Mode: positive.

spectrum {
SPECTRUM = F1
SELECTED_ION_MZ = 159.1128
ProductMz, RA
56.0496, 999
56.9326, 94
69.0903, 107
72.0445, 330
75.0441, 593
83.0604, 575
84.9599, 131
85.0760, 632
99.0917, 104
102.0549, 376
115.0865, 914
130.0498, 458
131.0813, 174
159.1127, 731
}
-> Best ion formula, uncertain: C7H15N2O2+. Retention 13.9 min. Collision energy 35.
Peak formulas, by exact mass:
  56.0496 = C3H6N+
  72.0445 = C3H6NO+
  75.0441 = C3H7O2+
  83.0604 = C4H7N2+
  85.0760 = C4H9N2+
  99.0917 = C5H11N2+
  102.0549 = C4H8NO2+
  115.0865 = C5H11N2O+
  131.0813 = C5H11N2O2+
  159.1127 = C7H15N2O2+ precursor

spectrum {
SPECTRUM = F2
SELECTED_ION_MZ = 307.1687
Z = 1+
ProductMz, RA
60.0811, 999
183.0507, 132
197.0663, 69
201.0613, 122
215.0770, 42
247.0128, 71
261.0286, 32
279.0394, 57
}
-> Low-mass fragments fit 60.0811 C3H10N+. Formula candidates: C13H27N2O4S+ (27% of fragment height). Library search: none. Retention 13.9 min. Collision energy 35.

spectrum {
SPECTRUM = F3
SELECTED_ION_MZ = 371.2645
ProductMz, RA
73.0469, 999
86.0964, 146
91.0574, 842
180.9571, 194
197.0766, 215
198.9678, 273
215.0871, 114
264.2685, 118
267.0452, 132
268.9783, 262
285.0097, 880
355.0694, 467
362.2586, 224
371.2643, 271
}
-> Low-mass fragments fit 86.0964 C5H12N+. Formula: undetermined. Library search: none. The spectrum may be mixed. Retention 14.0 min. Collision energy 35.

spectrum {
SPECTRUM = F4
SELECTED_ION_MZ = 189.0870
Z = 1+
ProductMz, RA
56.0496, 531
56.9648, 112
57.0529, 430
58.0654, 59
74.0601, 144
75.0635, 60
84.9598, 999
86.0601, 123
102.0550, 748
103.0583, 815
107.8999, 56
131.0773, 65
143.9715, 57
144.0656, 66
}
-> Best ion formula, uncertain: C7H13N2O4+. Much of the strong signal is not assigned to this ion. Retention 14.0 min. Collision energy 35.

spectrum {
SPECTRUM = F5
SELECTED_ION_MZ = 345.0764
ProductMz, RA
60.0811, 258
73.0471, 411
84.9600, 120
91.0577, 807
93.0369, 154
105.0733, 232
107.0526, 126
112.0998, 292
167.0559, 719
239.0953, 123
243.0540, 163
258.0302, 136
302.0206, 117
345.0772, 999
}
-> Low-mass fragments fit 60.0811 C3H10N+. Formula: undetermined. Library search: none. The spectrum may be mixed. Retention 14.0 min. Collision energy 35.

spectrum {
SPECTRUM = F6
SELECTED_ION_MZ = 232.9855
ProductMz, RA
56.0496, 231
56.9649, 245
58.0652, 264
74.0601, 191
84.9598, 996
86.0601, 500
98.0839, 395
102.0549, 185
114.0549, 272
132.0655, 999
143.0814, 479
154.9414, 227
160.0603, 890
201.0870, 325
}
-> Formula: undetermined. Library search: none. The spectrum may be mixed. Retention 13.9 min. Collision energy 35.

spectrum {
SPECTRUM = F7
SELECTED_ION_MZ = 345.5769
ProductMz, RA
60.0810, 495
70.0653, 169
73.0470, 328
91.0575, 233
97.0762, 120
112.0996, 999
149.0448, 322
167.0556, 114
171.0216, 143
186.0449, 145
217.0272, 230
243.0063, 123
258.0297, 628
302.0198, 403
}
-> Low-mass fragments fit 97.0762 C5H9N2+, 70.0653 C4H8N+, 60.0810 C3H10N+. Often a marker: 70.0653 (proline immonium); isomers are possible. Formula: undetermined. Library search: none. The spectrum may be mixed. Retention 14.0 min. Collision energy 35.

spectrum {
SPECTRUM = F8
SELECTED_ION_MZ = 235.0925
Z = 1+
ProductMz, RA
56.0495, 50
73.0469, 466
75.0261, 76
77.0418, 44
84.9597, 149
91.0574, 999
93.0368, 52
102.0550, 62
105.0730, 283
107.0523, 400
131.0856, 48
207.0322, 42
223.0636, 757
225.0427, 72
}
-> Reads as metal adduct ion. Retention 13.9 min. Collision energy 35.

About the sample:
MS platform: Thermo Orbitrap ID-X tribrid
Run type: pooled QC
Sample metadata: chromatography: Reversed phase; Thermo Accucore C18 (100 2.1mm, 2.6um); material: Blood (plasma)
Title: Metabolomics of COVID patients
